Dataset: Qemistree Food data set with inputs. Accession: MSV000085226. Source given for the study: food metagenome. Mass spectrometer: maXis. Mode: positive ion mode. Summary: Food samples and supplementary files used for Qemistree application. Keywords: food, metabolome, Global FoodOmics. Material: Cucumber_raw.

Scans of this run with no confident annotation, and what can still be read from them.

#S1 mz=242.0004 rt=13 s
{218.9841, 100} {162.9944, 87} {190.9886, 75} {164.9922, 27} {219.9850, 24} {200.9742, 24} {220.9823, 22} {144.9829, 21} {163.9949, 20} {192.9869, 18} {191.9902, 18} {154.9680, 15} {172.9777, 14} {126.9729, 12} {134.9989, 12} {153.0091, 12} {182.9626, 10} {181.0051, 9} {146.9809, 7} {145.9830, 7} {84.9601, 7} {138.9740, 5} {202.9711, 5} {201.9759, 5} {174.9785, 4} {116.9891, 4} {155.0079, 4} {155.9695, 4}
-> Reads as inorganic or metal-containing ion. Estimated probability 0.80.

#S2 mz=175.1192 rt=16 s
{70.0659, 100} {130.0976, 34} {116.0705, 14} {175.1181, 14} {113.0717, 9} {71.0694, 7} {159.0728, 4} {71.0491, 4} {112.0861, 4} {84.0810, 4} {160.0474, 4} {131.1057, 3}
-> [M+H]+ of C6H14N4O2, probably Arginine, NC(N)=NCCCC(N)C(=O)O. Likely class: Carboxylic acids and derivatives. Estimated probability 0.84.
Structure candidates for C6H14N4O2 [M+H]+, most likely first: 0.84 Arginine, NC(N)=NCCCC(N)C(=O)O; 0.16 other
Annotated peaks: 70.0659 = C4H8N+; 71.0491 = C4H7O+; 113.0717 = C5H9N2O+; 116.0705 = C5H10NO2+; 130.0976 = C5H12N3O+; 175.1181 = C6H15N4O2+ precursor

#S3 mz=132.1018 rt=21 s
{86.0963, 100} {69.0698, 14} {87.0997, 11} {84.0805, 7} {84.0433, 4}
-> [M+H]+ of C6H13NO2; a weak lead is Leucine, CC(C)CC(N)C(=O)O or something close to it. Likely class: Carboxylic acids and derivatives. Estimated probability 0.62.
Structure candidates for C6H13NO2 [M+H]+, most likely first: 0.62 Leucine, CC(C)CC(N)C(=O)O; 0.05 Isoleucine, CCC(C)C(N)C(=O)O; 0.33 other
Annotated peaks: 69.0698 = C5H9+; 84.0805 = C5H10N+; 86.0963 = C5H12N+

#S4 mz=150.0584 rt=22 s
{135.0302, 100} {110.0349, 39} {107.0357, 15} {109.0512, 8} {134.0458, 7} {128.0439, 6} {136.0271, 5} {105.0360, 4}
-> Tentative composition C5H12NO2S+. This spectrum alone may not be enough to confirm it. Some main peaks are unassigned, so the spectrum may be mixed.

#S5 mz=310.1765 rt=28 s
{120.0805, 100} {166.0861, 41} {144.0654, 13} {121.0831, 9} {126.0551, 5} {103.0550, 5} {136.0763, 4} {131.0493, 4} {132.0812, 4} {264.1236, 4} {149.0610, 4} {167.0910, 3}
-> Likely formula C15H23N3O4 ([M+H]+, ion C15H24N3O4+). Estimated probability 0.76.
Annotated peaks: 103.0550 = C8H7+; 120.0805 = C8H10N+; 126.0551 = C6H8NO2+; 131.0493 = C9H7O+; 132.0812 = C9H10N+; 136.0763 = C8H10NO+; 144.0654 = C6H10NO3+; 166.0861 = C9H12NO2+

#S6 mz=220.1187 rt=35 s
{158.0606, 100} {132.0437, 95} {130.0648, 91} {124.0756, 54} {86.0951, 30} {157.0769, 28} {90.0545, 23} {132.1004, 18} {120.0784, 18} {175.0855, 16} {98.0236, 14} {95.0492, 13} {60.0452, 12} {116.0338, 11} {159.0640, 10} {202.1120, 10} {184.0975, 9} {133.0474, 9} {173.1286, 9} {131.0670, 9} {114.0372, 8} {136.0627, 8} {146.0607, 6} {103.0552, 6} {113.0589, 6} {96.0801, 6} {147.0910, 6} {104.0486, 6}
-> The ion is C9H18NO5+. Estimated probability 1.00.
Annotated peaks: 60.0452 = C2H6NO+; 90.0545 = C3H8NO2+; 95.0492 = C6H7O+; 96.0801 = C6H10N+; 98.0236 = C4H4NO2+; 103.0552 = C8H7+; 104.0486 = C7H6N+; 113.0589 = C6H9O2+; 116.0338 = C4H6NO3+; 124.0756 = C7H10NO+; 130.0648 = C9H8N+; 132.0437 = C8H6NO+; 184.0975 = C9H14NO3+

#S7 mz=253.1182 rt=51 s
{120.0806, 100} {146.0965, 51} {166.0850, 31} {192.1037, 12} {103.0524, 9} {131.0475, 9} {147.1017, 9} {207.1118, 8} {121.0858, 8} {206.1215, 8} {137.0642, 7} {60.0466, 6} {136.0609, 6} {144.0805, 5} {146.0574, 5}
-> [M+H]+ of C12H16N2O4; a weak lead is Ser-phe, NC(CO)C(=O)NC(Cc1ccccc1)C(=O)O or something close to it. Likely class: Carboxylic acids and derivatives. Estimated probability 0.64.
Structure candidates for C12H16N2O4 [M+H]+, most likely first: 0.64 Ser-phe, NC(CO)C(=O)NC(Cc1ccccc1)C(=O)O; 0.36 other
Annotated peaks: 120.0806 = C8H10N+; 136.0609 = C4H10NO4+; 144.0805 = C10H10N+; 146.0965 = C10H12N+; 207.1118 = C11H15N2O2+

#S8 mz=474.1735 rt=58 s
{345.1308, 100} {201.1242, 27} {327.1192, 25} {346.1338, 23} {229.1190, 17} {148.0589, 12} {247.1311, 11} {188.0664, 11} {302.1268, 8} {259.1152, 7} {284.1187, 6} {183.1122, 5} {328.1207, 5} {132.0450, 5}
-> Tentative composition C20H24N7O7+. Likely class: Carboxylic acids and derivatives. Estimated probability 0.53.
Structure candidates for C20H23N7O7 [M+H]+, most likely first: 0.30 Folinic acid, Nc1nc(=O)c2c([nH]1)NCC(CNc1ccc(C(=O)NC(CCC(=O)O)C(=O)O)cc1)N2C=O; 0.07 10-Formyltetrahydrofolate, Nc1nc2c(c(=O)[nH]1)NC(CN(C=O)c1ccc(C(=O)NC(CCC(=O)O)C(=O)O)cc1)CN2; 0.63 other
Annotated peaks: 132.0450 = C8H6NO+; 183.1122 = C9H15N2O2+; 188.0664 = C6H10N3O4+; 201.1242 = C9H17N2O3+; 259.1152 = C8H15N6O4+; 345.1308 = C15H17N6O4+

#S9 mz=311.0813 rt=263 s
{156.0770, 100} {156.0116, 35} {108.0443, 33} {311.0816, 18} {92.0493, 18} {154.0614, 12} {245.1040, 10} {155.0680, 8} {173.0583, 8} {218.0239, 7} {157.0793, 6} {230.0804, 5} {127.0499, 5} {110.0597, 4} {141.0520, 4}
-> [M+H]+ of C12H14N4O4S, probably Sulfadimethoxine, COc1cc(NS(=O)(=O)c2ccc(N)cc2)nc(OC)n1. Likely class: Benzene and substituted derivatives. Estimated probability 0.79.
Structure candidates for C12H14N4O4S [M+H]+, most likely first: 0.79 Sulfadimethoxine, COc1cc(NS(=O)(=O)c2ccc(N)cc2)nc(OC)n1; 0.09 sulphamoprine, COc1cc(OC)nc(NS(=O)(=O)c2ccc(N)cc2)n1; 0.05 Sulfadoxine, COc1ncnc(NS(=O)(=O)c2ccc(N)cc2)c1OC; 0.07 other
Annotated peaks: 92.0493 = C6H6N+; 108.0443 = C6H6NO+; 127.0499 = C5H7N2O2+; 154.0614 = C6H8N3O2+; 156.0116 = C6H6NO2S+; 156.0770 = C6H10N3O2+; 218.0239 = C6H8N3O4S+; 245.1040 = C12H13N4O2+; 311.0816 = C12H15N4O4S+ precursor

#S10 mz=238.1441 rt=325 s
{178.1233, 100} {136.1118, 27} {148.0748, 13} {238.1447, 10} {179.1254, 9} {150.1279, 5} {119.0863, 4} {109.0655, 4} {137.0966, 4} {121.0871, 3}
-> Likely formula C13H19NO3 ([M+H]+, ion C13H20NO3+). Estimated probability 0.86.
Annotated peaks: 119.0863 = C9H11+; 136.1118 = C9H14N+; 148.0748 = C9H10NO+; 150.1279 = C10H16N+; 178.1233 = C11H16NO+; 238.1447 = C13H20NO3+ precursor

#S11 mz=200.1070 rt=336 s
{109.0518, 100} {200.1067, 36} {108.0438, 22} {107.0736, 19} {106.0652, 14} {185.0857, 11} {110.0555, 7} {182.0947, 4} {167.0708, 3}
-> [M+H]+ of C13H13NO; a weak lead is 3-(4-methylanilino)phenol, Cc1ccc(Nc2cccc(O)c2)cc1 or something close to it. Likely class: Benzene and substituted derivatives. Estimated probability 0.50.
Annotated peaks: 106.0652 = C7H8N+; 107.0736 = C7H9N+•; 108.0438 = C6H6NO+; 109.0518 = C6H7NO+•; 200.1067 = C13H14NO+ precursor

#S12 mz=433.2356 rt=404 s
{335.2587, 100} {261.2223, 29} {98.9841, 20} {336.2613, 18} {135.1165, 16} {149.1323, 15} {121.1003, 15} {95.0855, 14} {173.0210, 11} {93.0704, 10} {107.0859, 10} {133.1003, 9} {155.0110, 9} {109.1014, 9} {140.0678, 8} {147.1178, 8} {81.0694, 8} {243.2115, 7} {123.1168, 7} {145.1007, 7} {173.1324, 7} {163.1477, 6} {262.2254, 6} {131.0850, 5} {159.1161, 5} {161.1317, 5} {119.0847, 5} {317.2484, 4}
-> Likely formula C21H37O7P ([M+H]+, ion C21H38O7P+). Likely class: Glycerophospholipids. Estimated probability 0.89.
Annotated peaks: 81.0694 = C6H9+; 93.0704 = C7H9+; 95.0855 = C7H11+; 98.9841 = H4O4P+; 107.0859 = C8H11+; 109.1014 = C8H13+; 119.0847 = C9H11+; 121.1003 = C9H13+; 123.1168 = C9H15+; 131.0850 = C10H11+; 133.1003 = C10H13+; 135.1165 = C10H15+; 145.1007 = C11H13+; 149.1323 = C11H17+; 155.0110 = C3H8O5P+; 159.1161 = C12H15+; 161.1317 = C12H17+; 163.1477 = C12H19+; 173.0210 = C3H10O6P+; 173.1324 = C13H17+; 243.2115 = C18H27+; 261.2223 = C18H29O+; 335.2587 = C21H35O3+

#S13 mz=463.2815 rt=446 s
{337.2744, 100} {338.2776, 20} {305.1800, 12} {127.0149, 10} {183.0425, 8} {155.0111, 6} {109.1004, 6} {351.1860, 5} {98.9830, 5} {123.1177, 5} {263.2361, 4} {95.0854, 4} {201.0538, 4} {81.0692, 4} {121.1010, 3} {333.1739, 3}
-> [M+H]+ of C23H43O7P; a weak lead is CCCCCC=CCC=CCCCCCCCC(=O)OCC(O)COP(=O)(O)OCC or something close to it. Likely class: Glycerophospholipids. Estimated probability 0.52.
Structure candidates for C23H43O7P [M+H]+, most likely first: 0.41 CCCCCC=CCC=CCCCCCCCC(=O)OCC(O)COP(=O)(O)OCC; 0.05 CCCCCC=CCC=CCCCCCCCC(=O)OC(CO)COP(=O)(O)OCC (in silico); 0.54 other
Annotated peaks: 95.0854 = C7H11+; 109.1004 = C8H13+; 123.1177 = C9H15+; 127.0149 = C2H8O4P+; 155.0111 = C3H8O5P+; 183.0425 = C5H12O5P+; 263.2361 = C18H31O+; 337.2744 = C21H37O3+

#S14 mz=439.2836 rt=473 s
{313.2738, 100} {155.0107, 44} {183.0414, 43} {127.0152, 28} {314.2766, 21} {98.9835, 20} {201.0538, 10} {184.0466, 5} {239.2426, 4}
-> [M+H]+ of C21H43O7P; a weak lead is CCCCCCCCCCCCCCCC(=O)OCC(O)COP(=O)(O)OCC or something close to it. Likely class: Glycerophospholipids. Estimated probability 0.69.
Structure candidates for C21H43O7P [M+H]+, most likely first: 0.69 CCCCCCCCCCCCCCCC(=O)OCC(O)COP(=O)(O)OCC; 0.07 CCCCCCCCCCCCCCCC(=O)OCC(O)COP(=O)(OC)OC; 0.24 other
Annotated peaks: 98.9835 = H4O4P+; 127.0152 = C2H8O4P+; 155.0107 = C3H8O5P+; 183.0414 = C5H12O5P+; 313.2738 = C19H37O3+

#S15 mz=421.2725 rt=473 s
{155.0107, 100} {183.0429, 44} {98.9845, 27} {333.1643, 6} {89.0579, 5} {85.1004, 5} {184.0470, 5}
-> Tentative composition C21H42O6P+. Estimated probability 0.58.
Annotated peaks: 85.1004 = C6H13+; 98.9845 = H4O4P+; 155.0107 = C3H8O5P+

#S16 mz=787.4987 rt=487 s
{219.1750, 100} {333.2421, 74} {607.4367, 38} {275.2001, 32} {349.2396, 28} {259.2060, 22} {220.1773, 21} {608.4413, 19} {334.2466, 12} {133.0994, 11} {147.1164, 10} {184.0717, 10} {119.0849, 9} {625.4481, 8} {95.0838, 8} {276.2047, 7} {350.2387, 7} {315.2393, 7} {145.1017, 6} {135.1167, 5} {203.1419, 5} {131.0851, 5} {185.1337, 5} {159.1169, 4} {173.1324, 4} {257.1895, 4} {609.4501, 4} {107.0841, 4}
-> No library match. No confident formula. Precursor loses C6H12O6 to 607.4367. By mass alone: 147.1164 C11H15+, 145.1017 C11H13+, 135.1167 C10H15+, 119.0849 C9H11+.

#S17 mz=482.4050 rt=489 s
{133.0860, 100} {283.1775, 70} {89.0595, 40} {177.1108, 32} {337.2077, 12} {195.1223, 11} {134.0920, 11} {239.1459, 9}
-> Tentative composition C25H56NO7+. This spectrum alone may not be enough to confirm it. Estimated probability 0.59.
Structure candidates for C25H52O7 [M+NH4]+, most likely first: 0.14 CCCCCCCCCCCCCOCCOCCOCCOCCOCCOCCO; 0.03 CCCCCCCCCCCC(C)OCCOCCOCCOCCOCCOCCO (in silico); 0.83 other
Annotated peaks: 195.1223 = C8H19O5+

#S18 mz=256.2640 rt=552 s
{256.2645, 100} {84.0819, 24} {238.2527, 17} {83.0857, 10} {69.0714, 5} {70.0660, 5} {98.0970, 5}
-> Likely formula C16H33NO ([M+H]+, ion C16H34NO+). Estimated probability 0.98.
Annotated peaks: 70.0660 = C4H8N+; 83.0857 = C6H11+; 98.0970 = C6H12N+; 238.2527 = C16H32N+; 256.2645 = C16H34NO+ precursor

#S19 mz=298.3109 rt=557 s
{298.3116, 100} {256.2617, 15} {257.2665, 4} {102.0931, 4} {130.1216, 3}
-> The ion is C19H40NO+.
